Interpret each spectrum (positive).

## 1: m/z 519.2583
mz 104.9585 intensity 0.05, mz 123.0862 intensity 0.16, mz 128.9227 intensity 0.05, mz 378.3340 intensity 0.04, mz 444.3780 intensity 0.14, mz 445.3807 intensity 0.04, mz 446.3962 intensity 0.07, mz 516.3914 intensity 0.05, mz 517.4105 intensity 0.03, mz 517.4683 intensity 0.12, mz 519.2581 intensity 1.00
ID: Tentative composition C27H34F3N4O3+. This scan alone may not settle the call. RT = 6.3 min

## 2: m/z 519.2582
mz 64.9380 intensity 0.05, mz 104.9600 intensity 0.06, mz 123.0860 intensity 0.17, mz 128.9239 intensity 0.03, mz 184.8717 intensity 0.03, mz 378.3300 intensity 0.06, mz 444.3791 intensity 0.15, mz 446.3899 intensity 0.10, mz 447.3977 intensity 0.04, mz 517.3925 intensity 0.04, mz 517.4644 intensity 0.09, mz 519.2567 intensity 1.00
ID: Tentative composition C27H34F3N4O3+. This scan alone may not settle the call. RT = 6.3 min

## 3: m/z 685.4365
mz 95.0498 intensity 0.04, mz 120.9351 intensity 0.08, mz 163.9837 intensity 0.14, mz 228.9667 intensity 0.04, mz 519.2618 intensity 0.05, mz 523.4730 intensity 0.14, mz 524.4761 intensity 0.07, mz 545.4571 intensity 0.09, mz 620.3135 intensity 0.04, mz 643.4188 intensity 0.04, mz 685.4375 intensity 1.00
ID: Tentative composition C42H63NaO4P+. This ion alone may not settle the call. RT = 6.3 min

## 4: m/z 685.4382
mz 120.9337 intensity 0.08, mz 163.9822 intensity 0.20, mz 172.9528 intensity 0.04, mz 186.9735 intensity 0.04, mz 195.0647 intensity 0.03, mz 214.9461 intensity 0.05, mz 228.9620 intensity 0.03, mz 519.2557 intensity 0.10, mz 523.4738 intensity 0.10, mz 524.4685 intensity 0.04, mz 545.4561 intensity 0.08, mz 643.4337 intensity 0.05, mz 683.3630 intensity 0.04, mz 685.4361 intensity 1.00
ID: Ion formula C42H63NaO4P+; adduct and structure open. This ion alone may not settle the call. RT = 6.4 min

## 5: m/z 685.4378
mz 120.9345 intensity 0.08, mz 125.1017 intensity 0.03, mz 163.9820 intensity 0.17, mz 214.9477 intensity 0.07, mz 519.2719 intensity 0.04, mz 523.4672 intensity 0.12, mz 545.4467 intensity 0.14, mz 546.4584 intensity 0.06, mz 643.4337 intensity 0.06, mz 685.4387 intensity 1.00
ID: Ion formula C42H63NaO4P+; adduct and structure open. This ion alone may not settle the call. RT = 6.4 min

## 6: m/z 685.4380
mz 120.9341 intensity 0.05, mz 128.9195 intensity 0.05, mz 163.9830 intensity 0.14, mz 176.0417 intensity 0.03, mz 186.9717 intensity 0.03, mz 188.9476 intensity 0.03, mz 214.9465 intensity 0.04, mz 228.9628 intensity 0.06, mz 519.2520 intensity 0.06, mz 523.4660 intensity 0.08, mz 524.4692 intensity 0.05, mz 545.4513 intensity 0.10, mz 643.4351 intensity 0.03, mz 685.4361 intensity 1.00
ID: Tentative composition C42H63NaO4P+. This ion alone may not settle the call. RT = 6.4 min

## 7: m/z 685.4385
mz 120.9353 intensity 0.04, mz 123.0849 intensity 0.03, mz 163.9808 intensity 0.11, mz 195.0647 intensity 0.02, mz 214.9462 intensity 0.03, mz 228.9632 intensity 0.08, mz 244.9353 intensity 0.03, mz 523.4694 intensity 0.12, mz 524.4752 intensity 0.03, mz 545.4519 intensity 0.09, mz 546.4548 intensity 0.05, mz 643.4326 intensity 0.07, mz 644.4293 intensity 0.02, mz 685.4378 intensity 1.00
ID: Ion formula C42H63NaO4P+; adduct and structure open. This ion alone may not settle the call. RT = 6.4 min

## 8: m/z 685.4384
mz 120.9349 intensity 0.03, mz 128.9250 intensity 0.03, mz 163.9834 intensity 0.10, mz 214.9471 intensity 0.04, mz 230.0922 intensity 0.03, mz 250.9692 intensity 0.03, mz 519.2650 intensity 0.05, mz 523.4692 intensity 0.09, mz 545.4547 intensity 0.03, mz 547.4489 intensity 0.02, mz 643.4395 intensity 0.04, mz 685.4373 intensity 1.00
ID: Ion formula C42H63NaO4P+; adduct and structure open. This ion alone may not settle the call. RT = 6.5 min

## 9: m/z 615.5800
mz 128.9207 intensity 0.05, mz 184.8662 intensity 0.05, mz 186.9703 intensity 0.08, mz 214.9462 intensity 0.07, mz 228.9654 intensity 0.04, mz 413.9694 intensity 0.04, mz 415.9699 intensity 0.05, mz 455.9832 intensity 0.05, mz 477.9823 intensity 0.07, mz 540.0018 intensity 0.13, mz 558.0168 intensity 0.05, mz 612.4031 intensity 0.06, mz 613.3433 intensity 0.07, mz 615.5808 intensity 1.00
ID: Reads as inorganic or metal-containing ion. Estimated probability 0.65. RT = 6.5 min

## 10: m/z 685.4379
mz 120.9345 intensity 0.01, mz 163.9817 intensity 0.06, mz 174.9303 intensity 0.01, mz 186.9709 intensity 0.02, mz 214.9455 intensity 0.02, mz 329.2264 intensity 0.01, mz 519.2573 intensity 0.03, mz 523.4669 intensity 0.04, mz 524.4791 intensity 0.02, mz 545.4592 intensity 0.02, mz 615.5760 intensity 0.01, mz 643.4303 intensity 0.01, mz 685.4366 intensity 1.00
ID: Tentative composition C42H63NaO4P+. This ion alone may not settle the call. RT = 6.6 min

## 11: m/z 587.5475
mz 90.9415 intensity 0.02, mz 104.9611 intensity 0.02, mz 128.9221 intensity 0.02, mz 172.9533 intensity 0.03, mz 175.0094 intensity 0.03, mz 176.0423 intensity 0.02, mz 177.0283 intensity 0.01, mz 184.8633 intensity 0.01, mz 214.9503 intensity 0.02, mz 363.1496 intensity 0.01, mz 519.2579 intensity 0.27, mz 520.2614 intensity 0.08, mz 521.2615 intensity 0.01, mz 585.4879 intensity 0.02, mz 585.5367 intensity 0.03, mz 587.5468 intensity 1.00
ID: Reads as inorganic or metal-containing ion. This scan alone may not settle the call. Estimated probability 0.78. RT = 7.0 min

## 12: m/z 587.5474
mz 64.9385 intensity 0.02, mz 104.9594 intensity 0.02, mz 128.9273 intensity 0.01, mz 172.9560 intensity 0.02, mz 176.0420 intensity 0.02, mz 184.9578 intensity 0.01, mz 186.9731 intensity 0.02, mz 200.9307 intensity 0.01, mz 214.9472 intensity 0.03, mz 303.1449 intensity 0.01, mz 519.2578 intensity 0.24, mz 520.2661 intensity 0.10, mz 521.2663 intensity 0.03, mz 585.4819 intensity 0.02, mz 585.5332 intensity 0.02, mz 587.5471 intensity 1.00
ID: Reads as inorganic or metal-containing ion. This scan alone may not settle the call. Estimated probability 0.78. RT = 7.0 min

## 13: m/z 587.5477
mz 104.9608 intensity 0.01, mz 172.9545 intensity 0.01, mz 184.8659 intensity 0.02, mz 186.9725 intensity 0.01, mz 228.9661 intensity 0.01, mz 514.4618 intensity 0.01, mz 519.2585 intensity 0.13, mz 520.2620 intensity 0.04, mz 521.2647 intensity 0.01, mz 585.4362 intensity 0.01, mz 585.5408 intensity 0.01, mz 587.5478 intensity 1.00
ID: Reads as inorganic or metal-containing ion. This scan alone may not settle the call. Estimated probability 0.78. RT = 7.0 min

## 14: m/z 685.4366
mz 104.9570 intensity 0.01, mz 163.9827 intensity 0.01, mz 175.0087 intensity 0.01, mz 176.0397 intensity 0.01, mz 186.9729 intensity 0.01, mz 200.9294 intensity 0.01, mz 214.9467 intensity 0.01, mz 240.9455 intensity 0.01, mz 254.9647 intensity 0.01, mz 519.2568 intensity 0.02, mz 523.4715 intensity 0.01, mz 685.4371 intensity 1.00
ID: Ion formula C42H63NaO4P+; adduct and structure open. This ion alone may not settle the call. RT = 7.1 min

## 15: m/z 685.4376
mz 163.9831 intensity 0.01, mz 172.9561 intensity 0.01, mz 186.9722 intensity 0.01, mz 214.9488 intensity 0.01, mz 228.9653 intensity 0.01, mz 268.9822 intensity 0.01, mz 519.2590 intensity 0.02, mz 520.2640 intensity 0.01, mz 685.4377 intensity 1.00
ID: Ion formula C42H63NaO4P+; adduct and structure open. This ion alone may not settle the call. RT = 7.1 min

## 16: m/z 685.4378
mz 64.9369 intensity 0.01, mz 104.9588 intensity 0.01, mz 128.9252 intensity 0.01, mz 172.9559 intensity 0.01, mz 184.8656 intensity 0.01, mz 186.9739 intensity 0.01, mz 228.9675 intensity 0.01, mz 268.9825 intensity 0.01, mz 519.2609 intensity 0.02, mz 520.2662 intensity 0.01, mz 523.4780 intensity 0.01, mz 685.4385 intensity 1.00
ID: Tentative composition C42H63NaO4P+. This ion alone may not settle the call. RT = 7.1 min

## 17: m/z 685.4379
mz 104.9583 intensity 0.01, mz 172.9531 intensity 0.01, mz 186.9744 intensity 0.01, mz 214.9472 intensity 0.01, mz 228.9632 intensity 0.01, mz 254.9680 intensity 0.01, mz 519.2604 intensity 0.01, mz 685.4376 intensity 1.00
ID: Tentative composition C42H63NaO4P+. This ion alone may not settle the call. RT = 7.2 min

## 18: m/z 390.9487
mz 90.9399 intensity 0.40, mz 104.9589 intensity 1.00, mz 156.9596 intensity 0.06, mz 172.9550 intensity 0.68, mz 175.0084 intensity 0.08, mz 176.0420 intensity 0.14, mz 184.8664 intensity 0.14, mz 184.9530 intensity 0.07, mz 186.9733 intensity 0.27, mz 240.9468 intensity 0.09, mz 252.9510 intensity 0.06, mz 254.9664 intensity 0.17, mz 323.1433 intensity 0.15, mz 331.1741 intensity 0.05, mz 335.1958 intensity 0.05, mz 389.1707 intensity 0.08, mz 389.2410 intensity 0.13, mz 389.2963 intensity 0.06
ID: Reads as inorganic or metal-containing ion. Estimated probability 0.80. RT = 7.4 min

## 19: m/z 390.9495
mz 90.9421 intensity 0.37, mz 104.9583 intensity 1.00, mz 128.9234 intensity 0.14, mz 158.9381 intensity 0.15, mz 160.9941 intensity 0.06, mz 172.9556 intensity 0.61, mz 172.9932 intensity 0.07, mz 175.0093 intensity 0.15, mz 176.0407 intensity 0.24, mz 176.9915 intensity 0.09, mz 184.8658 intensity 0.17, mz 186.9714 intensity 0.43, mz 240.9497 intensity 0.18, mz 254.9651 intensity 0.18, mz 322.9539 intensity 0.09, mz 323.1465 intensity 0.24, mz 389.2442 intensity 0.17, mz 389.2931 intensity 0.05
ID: Reads as inorganic or metal-containing ion. Estimated probability 0.80. RT = 7.4 min

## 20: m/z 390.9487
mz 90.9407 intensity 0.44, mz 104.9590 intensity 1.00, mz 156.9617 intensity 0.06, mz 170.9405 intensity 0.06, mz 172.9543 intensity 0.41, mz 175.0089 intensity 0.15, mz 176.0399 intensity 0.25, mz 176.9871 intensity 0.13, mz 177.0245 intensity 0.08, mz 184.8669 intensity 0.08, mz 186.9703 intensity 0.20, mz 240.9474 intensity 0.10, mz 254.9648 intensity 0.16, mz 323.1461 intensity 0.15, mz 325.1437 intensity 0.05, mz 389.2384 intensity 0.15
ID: Reads as inorganic or metal-containing ion. Estimated probability 0.80. RT = 7.5 min

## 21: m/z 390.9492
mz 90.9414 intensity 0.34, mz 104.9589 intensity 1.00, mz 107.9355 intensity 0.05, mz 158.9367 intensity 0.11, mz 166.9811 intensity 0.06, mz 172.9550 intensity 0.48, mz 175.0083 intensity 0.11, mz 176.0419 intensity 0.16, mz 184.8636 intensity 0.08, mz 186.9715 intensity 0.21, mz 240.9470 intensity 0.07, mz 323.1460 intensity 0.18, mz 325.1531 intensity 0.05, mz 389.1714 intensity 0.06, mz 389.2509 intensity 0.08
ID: Reads as inorganic or metal-containing ion. Estimated probability 0.80. RT = 7.5 min

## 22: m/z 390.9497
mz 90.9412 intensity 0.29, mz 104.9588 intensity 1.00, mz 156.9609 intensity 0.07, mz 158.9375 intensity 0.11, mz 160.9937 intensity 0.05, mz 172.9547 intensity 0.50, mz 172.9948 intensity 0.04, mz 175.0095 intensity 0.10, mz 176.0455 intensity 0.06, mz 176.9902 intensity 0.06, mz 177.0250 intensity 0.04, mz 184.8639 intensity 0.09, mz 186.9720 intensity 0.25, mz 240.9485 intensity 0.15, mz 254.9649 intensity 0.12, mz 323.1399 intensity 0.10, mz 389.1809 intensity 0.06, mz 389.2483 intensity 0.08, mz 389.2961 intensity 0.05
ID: Reads as inorganic or metal-containing ion. Estimated probability 0.80. RT = 7.6 min

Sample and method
Mass spectrometer: impact HD
Preparation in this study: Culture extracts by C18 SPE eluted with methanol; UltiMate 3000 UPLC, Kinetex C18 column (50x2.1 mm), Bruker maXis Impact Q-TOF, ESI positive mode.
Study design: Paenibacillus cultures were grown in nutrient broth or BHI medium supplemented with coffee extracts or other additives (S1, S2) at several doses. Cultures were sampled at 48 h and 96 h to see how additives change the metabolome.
Run details: run type: pooled QC
Title: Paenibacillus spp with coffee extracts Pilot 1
Keywords: Paenibacillus, Coffee
